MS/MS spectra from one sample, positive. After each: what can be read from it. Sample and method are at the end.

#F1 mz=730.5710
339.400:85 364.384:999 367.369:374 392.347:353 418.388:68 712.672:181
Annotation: Composition C41H81NO7P+; not identified further. A better scan would help confirm this. Much of the strong signal is not assigned to this ion. It comes off at 60.1 min.

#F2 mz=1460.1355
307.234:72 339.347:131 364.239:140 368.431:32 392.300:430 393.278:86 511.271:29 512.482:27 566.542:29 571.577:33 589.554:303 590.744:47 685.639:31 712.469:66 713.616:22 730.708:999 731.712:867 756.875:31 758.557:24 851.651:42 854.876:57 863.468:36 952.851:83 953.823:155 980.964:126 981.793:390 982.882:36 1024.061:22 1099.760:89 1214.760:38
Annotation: Tentative composition C82H161N2O14P2+. Another ion of the same compound would help confirm this. Much of the strong signal is not assigned to this ion. It comes off at 60.4 min.

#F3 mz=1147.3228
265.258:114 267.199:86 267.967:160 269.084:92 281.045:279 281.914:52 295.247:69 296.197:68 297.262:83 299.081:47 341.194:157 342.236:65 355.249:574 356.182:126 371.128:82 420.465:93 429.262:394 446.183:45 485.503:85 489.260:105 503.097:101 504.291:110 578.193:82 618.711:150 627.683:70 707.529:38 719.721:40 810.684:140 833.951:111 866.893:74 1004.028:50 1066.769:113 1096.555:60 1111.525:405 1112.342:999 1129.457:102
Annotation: Tentative composition C54H60NaO26+. It comes off at 60.2 min.

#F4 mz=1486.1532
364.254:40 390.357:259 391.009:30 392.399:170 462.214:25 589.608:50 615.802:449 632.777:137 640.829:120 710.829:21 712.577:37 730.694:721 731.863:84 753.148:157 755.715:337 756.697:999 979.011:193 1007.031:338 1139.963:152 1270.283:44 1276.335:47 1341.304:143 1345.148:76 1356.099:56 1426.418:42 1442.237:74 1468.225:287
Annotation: Tentative composition C82H164N2NaO14P2+. Another ion of the same compound would help confirm this. Much of the strong signal is not assigned to this ion. It comes off at 60.6 min.

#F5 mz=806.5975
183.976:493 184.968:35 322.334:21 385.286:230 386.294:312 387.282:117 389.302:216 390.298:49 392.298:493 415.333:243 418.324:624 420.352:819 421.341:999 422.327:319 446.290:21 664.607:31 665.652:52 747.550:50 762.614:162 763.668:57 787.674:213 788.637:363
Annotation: Tentative composition C47H83NO7P+. The selected precursor is its M+2 isotope peak. It comes off at 60.5 min.

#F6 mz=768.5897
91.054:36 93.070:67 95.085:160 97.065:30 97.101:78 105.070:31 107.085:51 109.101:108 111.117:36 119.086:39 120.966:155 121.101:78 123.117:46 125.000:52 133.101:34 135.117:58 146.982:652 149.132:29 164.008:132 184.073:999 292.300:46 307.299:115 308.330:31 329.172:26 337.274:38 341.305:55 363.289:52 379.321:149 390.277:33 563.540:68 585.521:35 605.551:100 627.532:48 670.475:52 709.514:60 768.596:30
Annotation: A weak lead: PC 36:2, C44H84NO8P, [M+H-H2O]+. A better scan would help confirm this. It comes off at 60.0 min.
Annotated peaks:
  93.070 = C7H9+
  95.085 = C7H11+
  97.101 = C7H13+
  107.085 = C8H11+
  109.101 = C8H13+
  121.101 = C9H13+
  123.117 = C9H15+
  125.000 = C2H6O4P+
  135.117 = C10H15+
  184.073 = C5H15NO4P+
  292.300 = C20H38N+
  307.299 = C21H39O+
  341.305 = C21H41O3+
  363.289 = C23H39O3+
  379.321 = C24H43O3+
  563.540 = C37H71O3+
  605.551 = C39H73O4+ (loss of C5H10NO3P)
  709.514 = C41H74O7P+ (loss of C3H9N)
  768.596 = C44H83NO7P+ precursor

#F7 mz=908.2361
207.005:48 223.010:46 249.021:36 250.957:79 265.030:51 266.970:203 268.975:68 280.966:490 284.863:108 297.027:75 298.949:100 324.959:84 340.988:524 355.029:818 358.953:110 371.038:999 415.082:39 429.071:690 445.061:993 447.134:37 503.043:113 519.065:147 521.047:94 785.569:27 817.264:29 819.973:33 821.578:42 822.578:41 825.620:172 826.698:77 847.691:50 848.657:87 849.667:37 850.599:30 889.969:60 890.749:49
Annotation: Reads as siloxane background ion. A better scan would help confirm this. It comes off at 60.0 min.

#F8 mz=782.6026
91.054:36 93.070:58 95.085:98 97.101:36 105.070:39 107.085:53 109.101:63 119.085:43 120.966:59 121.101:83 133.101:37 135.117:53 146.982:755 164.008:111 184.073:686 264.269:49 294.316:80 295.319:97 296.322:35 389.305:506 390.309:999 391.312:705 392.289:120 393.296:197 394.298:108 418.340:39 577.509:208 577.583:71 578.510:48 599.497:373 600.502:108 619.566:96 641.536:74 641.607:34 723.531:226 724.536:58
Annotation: Tentative composition C45H85NO7P+. A better scan would help confirm this. It comes off at 60.0 min.

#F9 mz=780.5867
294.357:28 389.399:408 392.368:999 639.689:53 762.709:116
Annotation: Tentative composition C45H83NO7P+. It comes off at 60.4 min.

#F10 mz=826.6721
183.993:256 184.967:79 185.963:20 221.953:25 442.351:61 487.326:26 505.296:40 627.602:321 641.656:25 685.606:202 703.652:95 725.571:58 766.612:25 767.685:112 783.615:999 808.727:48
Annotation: Tentative composition C48H92NO9+. A better scan would help confirm this. It comes off at 60.3 min.

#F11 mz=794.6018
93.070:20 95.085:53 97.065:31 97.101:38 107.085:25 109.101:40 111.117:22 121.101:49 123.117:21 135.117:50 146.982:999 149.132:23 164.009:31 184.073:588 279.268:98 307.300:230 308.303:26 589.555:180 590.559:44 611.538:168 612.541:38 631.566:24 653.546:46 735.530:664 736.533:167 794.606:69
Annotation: A weak lead: PC O-36:2, C44H86NO7P, [M+Na]+. It comes off at 60.1 min.
Annotated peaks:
  95.085 = C7H11+
  121.101 = C9H13+
  135.117 = C10H15+
  146.982 = C2H5NaO4P+
  279.268 = C19H35O+
  307.300 = C21H39O+
  735.530 = C41H77NaO7P+ (loss of C3H9N)
  794.606 = C44H86NNaO7P+ precursor

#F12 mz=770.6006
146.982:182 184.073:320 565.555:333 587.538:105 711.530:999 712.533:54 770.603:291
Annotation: Tentative composition C42H86NNaO7P+. Class: Glycerophospholipids. It comes off at 60.5 min.
Annotated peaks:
  146.982 = C2H5NaO4P+
  565.555 = C37H73O3+
  711.530 = C39H77NaO7P+ (loss of C3H9N)
  770.603 = C42H86NNaO7P+ precursor

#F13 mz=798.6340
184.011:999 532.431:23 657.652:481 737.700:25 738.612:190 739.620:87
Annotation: Tentative composition C46H89NO7P+. A better scan would help confirm this. Much of the strong signal is not assigned to this ion. It comes off at 60.3 min.

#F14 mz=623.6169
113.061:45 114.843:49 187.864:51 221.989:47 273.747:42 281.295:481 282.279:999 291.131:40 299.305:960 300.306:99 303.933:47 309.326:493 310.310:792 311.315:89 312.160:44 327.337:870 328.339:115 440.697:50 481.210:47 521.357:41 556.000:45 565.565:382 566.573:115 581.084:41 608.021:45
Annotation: Tentative composition C38H79N4O2+. A better scan would help confirm this. It comes off at 60.2 min.
Annotated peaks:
  281.295 = C18H37N2+
  282.279 = C18H36NO+
  299.305 = C18H39N2O+
  309.326 = C20H41N2+
  310.310 = C20H40NO+
  327.337 = C20H43N2O+
  565.565 = C36H73N2O2+ (loss of C2H6N2)
Candidates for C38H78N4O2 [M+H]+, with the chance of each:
  CCCCCCCCCCCCCCCC(=O)NCCNCCNCCNC(=O)CCCCCCCCCCCCCCC, p=27%
  other, p=73%

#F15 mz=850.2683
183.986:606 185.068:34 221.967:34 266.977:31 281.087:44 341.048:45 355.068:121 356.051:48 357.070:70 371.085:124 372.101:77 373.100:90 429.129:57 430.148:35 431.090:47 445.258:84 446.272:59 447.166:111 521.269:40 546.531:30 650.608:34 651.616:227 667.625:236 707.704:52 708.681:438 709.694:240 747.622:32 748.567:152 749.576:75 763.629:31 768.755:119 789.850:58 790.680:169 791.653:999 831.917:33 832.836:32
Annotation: Reads as siloxane background ion. A better scan would help confirm this. It comes off at 60.0 min.

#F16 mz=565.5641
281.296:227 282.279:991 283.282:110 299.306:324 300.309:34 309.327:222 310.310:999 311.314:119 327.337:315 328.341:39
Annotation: Likely N-[2-(hexadecanoylamino)ethyl]octadecanamide, CCCCCCCCCCCCCCCCCC(=O)NCCNC(=O)CCCCCCCCCCCCCCC or a close isomer (C36H72N2O2, [M+H]+). Class: Fatty Acyls. It comes off at 60.2 min.
Annotated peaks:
  281.296 = C18H37N2+
  282.279 = C18H36NO+
  299.306 = C18H39N2O+
  309.327 = C20H41N2+
  310.310 = C20H40NO+
  327.337 = C20H43N2O+
Candidates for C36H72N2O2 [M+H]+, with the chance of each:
  N-[2-(hexadecanoylamino)ethyl]octadecanamide, CCCCCCCCCCCCCCCCCC(=O)NCCNC(=O)CCCCCCCCCCCCCCC, p=73%
  other, p=27%

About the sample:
Source: Homo sapiens
Acquired on: LTQ Orbitrap Velos
Study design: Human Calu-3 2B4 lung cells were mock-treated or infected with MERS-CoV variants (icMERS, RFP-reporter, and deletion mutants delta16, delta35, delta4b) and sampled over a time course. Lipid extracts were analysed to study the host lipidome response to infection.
Material: Calu-3 2B4 cells
Time: 7 hours
Treatment: MERS-CoV delta35 mutant infection
Method: lipidomics, positive mode
Study: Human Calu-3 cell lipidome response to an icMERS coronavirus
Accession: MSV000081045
